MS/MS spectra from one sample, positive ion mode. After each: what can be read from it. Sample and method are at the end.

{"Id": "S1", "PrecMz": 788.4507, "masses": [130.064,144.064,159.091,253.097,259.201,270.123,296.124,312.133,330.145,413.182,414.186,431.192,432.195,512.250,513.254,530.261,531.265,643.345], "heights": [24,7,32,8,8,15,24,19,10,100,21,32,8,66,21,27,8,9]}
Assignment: C39H62N7O10+; most likely C39H61N7O10 as [M+H]+. No structure assigned. Estimated probability 0.77. RT = 468 s.
Peaks: 130.064 = C9H8N+; 144.064 = C6H10NO3+; 159.091 = C10H11N2+

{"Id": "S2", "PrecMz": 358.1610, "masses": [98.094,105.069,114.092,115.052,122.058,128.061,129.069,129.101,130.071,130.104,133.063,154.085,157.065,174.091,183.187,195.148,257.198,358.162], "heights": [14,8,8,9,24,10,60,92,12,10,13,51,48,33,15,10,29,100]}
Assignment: Ion formula probably C18H25NNaO5+. The call may need more than this one scan. Estimated probability 0.68. RT = 478 s.
Peaks: 98.094 = C6H12N+; 105.069 = C8H9+; 114.092 = C6H12NO+; 129.069 = C10H9+; 133.063 = C9H9O+; 154.085 = C8H12NO2+; 157.065 = C11H9O+; 174.091 = C11H12NO+; 358.162 = precursor

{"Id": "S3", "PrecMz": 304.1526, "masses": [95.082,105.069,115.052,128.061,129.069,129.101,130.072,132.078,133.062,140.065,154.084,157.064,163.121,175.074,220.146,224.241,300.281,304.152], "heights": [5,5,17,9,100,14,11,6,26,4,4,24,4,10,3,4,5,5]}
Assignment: Ion formula probably C17H22NO4+. A better scan would help confirm this. Estimated probability 0.79. RT = 479 s.
Peaks: 105.069 = C8H9+; 115.052 = C9H7+; 129.069 = C10H9+; 132.078 = C9H10N+; 133.062 = C9H9O+; 154.084 = C8H12NO2+; 157.064 = C11H9O+; 175.074 = C11H11O2+; 304.152 = precursor

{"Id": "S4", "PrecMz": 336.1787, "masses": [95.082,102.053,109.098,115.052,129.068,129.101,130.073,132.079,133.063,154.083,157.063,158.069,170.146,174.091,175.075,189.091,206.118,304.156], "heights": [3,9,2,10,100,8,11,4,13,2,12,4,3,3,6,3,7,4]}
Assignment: Ion formula probably C18H26NO5+. Estimated probability 0.66. RT = 480 s.
Peaks: 102.053 = C4H8NO2+; 115.052 = C9H7+; 129.068 = C10H9+; 133.063 = C9H9O+; 157.063 = C11H9O+; 175.075 = C11H11O2+

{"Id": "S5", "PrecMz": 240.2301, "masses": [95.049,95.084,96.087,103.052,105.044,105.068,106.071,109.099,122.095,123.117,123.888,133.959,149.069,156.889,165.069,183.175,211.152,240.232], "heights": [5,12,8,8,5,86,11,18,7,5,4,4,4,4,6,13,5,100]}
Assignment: Ion formula probably C15H30NO+. Estimated probability 0.57. RT = 483 s.
Peaks: 95.049 = C6H7O+; 95.084 = C7H11+; 105.068 = C8H9+; 109.099 = C8H13+; 122.095 = C8H12N+; 123.117 = C9H15+; 240.232 = precursor

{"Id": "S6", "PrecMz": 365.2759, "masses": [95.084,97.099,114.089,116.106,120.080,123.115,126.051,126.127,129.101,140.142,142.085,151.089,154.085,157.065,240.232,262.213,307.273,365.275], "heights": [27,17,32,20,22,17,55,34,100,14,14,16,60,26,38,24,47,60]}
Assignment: Tentatively Lauramidopropyl betaine, CCCCCCCCCCCC(=O)NCCC[N+](C)(C)CC(=O)[O-] or a related isomer (C19H38N2O3, [M+Na]+). Estimated probability 0.58. RT = 485 s.
Peaks: 95.084 = C7H11+; 97.099 = C7H13+; 114.089 = C6H12NO+; 116.106 = C6H14NO+; 120.080 = C8H10N+; 126.051 = C4H9NNaO2+; 126.127 = C8H16N+; 140.142 = C9H18N+; 142.085 = C7H12NO2+; 154.085 = C8H12NO2+; 240.232 = C15H30NO+; 365.275 = precursor
Possible structures for C19H38N2O3 [M+Na]+ (probability): Lauramidopropyl betaine, CCCCCCCCCCCC(=O)NCCC[N+](C)(C)CC(=O)[O-]: 58%; not listed: 42%

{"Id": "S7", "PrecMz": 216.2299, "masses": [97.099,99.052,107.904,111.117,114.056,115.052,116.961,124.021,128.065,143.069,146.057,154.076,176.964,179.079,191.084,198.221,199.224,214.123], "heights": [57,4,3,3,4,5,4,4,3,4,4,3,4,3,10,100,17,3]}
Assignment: A weak lead: SPB 13:0;O, C13H29NO, [M+H]+. A better scan would help confirm this. Estimated probability 0.53. RT = 489 s.
Peaks: 97.099 = C7H13+; 198.221 = C13H28N+ (loss of H2O)

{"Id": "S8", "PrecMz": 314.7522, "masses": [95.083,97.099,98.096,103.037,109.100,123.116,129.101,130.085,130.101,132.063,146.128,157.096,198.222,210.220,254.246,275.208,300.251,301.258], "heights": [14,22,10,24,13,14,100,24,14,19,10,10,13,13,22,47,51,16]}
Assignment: Fragments with one fitting formula: 103.037 C4H7O3+, 98.096 C6H12N+, 97.099 C7H13+. RT = 490 s

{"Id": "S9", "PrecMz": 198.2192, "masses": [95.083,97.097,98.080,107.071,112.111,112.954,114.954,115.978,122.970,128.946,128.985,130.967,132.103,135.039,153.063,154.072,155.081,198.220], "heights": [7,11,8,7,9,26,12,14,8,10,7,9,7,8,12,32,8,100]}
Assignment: Ion formula probably C13H28N+. A better scan would help confirm this. Some main peaks are unassigned, so the spectrum may be mixed. RT = 491 s

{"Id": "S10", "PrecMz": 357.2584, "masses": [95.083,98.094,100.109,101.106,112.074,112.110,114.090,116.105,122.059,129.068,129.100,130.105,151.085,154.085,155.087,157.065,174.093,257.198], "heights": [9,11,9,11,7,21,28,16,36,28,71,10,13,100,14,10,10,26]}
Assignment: Fragments with one fitting formula: 112.110 C7H14N+, 101.106 C5H13N2+, 98.094 C6H12N+. RT = 493 s

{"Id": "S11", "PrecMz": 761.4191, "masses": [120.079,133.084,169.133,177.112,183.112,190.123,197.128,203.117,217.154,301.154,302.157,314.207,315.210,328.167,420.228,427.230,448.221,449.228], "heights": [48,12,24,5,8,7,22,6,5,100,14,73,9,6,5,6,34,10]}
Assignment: Likely xentrivalpeptide Q, CC(C)C(NC(=O)Cc1ccccc1)C(=O)NC1C(=O)NC(Cc2ccccc2)C(=O)N2CCCC2C(=O)NC(C(C)C)C(=O)NC(C(C)C)C(=O)OC1C or a close isomer (C41H56N6O8, [M+H]+). Estimated probability 0.83. RT = 497 s.
Peaks: 120.079 = C8H10N+; 169.133 = C9H17N2O+; 183.112 = C9H15N2O2+; 190.123 = C12H16NO+; 197.128 = C10H17N2O2+; 203.117 = C12H15N2O+; 217.154 = C10H21N2O3+
Possible structures for C41H56N6O8 [M+H]+ (probability): xentrivalpeptide Q, CC(C)C(NC(=O)Cc1ccccc1)C(=O)NC1C(=O)NC(Cc2ccccc2)C(=O)N2CCCC2C(=O)NC(C(C)C)C(=O)NC(C(C)C)C(=O)OC1C: 25%; not listed: 75%

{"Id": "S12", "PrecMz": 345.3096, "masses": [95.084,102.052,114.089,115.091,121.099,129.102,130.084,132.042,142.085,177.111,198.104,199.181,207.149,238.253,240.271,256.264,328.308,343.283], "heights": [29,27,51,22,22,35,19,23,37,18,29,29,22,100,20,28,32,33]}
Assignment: C19H41N2O3+; most likely C19H40N2O3 as [M+H]+. No structure assigned. A better scan would help confirm this. Estimated probability 0.71. RT = 512 s.
Peaks: 95.084 = C7H11+; 114.089 = C6H12NO+; 121.099 = C9H13+; 130.084 = C6H12NO2+; 142.085 = C7H12NO2+; 199.181 = C11H23N2O+; 238.253 = C16H32N+

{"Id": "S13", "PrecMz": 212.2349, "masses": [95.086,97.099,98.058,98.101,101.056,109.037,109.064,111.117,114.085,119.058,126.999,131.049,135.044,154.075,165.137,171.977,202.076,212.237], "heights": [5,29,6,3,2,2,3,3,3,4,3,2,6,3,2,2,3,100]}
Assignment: Ion formula probably C14H30N+. A better scan would help confirm this. Estimated probability 0.81. RT = 518 s.
Peaks: 95.086 = C7H11+; 97.099 = C7H13+; 111.117 = C8H15+; 212.237 = precursor

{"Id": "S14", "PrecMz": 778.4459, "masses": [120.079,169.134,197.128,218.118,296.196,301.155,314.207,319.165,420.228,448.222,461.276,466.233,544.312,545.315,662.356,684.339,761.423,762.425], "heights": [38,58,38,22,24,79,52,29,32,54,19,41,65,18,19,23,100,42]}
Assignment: Likely xentrivalpeptide Q, CC(C)C(NC(=O)Cc1ccccc1)C(=O)NC1C(=O)NC(Cc2ccccc2)C(=O)N2CCCC2C(=O)NC(C(C)C)C(=O)NC(C(C)C)C(=O)OC1C or a close isomer (C41H56N6O8, [M+NH4]+). Likely class: Peptidomimetics. Estimated probability 0.76. RT = 524 s.
Peaks: 120.079 = C8H10N+; 169.134 = C9H17N2O+; 197.128 = C10H17N2O2+; 761.423 = C41H57N6O8+ (loss of NH3)
Possible structures for C41H56N6O8 [M+NH4]+ (probability): xentrivalpeptide Q, CC(C)C(NC(=O)Cc1ccccc1)C(=O)NC1C(=O)NC(Cc2ccccc2)C(=O)N2CCCC2C(=O)NC(C(C)C)C(=O)NC(C(C)C)C(=O)OC1C: 76%; not listed: 24%

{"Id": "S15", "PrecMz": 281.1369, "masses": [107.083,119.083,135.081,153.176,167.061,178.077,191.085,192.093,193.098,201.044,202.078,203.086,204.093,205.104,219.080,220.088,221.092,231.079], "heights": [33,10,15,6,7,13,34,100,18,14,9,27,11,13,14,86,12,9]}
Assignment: Ion formula probably C15H21O5+. A better scan would help confirm this. Estimated probability 0.79. RT = 533 s.
Peaks: 107.083 = C8H11+; 119.083 = C9H11+; 135.081 = C9H11O+; 191.085 = C15H11+ (loss of H10O5); 205.104 = C9H17O5+ (loss of C6H4)

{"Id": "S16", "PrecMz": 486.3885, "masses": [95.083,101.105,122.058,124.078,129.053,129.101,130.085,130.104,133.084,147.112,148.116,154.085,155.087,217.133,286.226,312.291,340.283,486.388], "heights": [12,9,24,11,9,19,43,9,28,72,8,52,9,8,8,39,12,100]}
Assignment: C26H52N3O5+; most likely C26H51N3O5 as [M+H]+. No structure assigned. Likely class: Polypeptides. A better scan would help confirm this. Estimated probability 0.86. RT = 538 s.
Peaks: 101.105 = C5H13N2+; 122.058 = C7H8NO+; 129.053 = C6H9O3+; 130.085 = C6H12NO2+; 147.112 = C6H15N2O2+; 154.085 = C8H12NO2+; 217.133 = C13H17N2O+; 340.283 = C20H38NO3+; 486.388 = precursor
Possible structures for C26H51N3O5 [M+H]+ (probability): CCCCCCCCCCCC(O)CC(=O)NC(C(=O)NC(CCCCN)C(=O)O)C(C)CC (in silico): 8%; CCCCCCCCCCCC(O)CC(=O)NC(CC(C)C)C(=O)NC(CCCCN)C(=O)O (in silico): 3%; not listed: 89%

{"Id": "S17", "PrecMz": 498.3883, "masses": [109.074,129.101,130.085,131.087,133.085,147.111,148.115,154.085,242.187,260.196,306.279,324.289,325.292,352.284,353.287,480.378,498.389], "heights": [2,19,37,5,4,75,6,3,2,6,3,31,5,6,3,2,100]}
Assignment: C27H52N3O5+; most likely C27H51N3O5 as [M+H]+. No structure assigned. Estimated probability 0.80. RT = 539 s.
Peaks: 130.085 = C6H12NO2+; 147.111 = C6H15N2O2+; 154.085 = C8H12NO2+; 324.289 = C20H38NO2+; 498.389 = precursor

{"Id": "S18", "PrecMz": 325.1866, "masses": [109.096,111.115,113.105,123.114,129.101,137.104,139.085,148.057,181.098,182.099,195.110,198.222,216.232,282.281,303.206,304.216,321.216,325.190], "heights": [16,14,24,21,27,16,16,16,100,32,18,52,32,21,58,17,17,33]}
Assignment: Fragments with one fitting formula: 113.105 C6H13N2+, 111.115 C8H15+. RT = 542 s

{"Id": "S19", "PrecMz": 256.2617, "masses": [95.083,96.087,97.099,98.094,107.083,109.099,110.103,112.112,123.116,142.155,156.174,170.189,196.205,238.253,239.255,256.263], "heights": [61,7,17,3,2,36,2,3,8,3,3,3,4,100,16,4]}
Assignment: Ion formula probably C16H34NO+. A better scan would help confirm this. Estimated probability 0.83. RT = 547 s.
Peaks: 95.083 = C7H11+; 97.099 = C7H13+; 109.099 = C8H13+; 123.116 = C9H15+; 238.253 = C16H32N+ (loss of H2O); 256.263 = precursor

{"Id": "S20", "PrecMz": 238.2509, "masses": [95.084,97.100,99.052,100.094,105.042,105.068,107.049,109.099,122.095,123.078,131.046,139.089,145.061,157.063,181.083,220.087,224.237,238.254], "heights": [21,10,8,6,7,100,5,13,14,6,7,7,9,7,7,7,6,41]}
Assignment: Ion formula probably C16H32N+. Some main peaks are unassigned, so the spectrum may be mixed. RT = 548 s

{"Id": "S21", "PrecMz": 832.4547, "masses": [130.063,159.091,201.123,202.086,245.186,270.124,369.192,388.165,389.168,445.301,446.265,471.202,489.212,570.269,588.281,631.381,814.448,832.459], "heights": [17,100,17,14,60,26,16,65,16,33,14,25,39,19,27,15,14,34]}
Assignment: Ion formula probably C44H62N7O9+. Estimated probability 0.59. RT = 551 s.
Peaks: 130.063 = C9H8N+; 159.091 = C10H11N2+; 814.448 = C44H60N7O8+ (loss of H2O); 832.459 = precursor

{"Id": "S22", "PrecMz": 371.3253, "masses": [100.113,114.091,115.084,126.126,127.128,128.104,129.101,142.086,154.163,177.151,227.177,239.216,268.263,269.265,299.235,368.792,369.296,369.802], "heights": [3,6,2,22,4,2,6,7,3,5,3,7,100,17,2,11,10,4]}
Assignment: Ion formula C21H43N2O3+; adduct and structure open. A better scan would help confirm this. Estimated probability 0.91. RT = 553 s.
Peaks: 114.091 = C6H12NO+; 126.126 = C8H16N+; 142.086 = C7H12NO2+; 268.263 = C17H34NO+

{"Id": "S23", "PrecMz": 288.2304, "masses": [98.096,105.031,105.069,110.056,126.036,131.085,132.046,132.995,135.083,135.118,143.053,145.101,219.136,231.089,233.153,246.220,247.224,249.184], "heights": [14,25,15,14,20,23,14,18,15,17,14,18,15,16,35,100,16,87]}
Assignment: Ion formula probably C19H30NO+. A better scan would help confirm this. Some main peaks are unassigned, so the spectrum may be mixed. RT = 572 s

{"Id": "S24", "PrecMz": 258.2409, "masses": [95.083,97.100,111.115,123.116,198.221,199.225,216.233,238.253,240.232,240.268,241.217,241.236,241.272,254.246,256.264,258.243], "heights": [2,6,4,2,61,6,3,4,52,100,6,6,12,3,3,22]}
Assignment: C15H32NO2+; most likely C15H31NO2 as [M+H]+. No structure assigned. Estimated probability 0.92. RT = 581 s.
Peaks: 97.100 = C7H13+; 198.221 = C13H28N+ (loss of C2H4O2); 240.232 = C15H30NO+ (loss of H2O); 258.243 = precursor
Possible structures for C15H31NO2 [M+H]+ (probability): Clavaminol N, CC(=O)NC(C)C(O)CCCCCCCC(C)C: 20%; N-(11-hydroxy-11-methyldodecyl)acetamide, CC(=O)NCCCCCCCCCCC(C)(C)O (in silico): 7%; CCCCCCCCCCC(O)C(C)NC(C)=O (in silico): 6%; not listed: 67%

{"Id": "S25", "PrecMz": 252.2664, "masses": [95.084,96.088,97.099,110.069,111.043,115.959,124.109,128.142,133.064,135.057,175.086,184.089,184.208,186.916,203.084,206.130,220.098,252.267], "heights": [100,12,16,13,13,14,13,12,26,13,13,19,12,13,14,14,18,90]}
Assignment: Ion formula probably C17H34N+. A better scan would help confirm this. Some main peaks are unassigned, so the spectrum may be mixed. RT = 584 s

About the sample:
Species: Xenorhabdus
Instrument: impact
Preparation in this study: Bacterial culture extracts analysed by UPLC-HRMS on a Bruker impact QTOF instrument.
Study: Xenorhabdus Photorhabdus GoetheUni
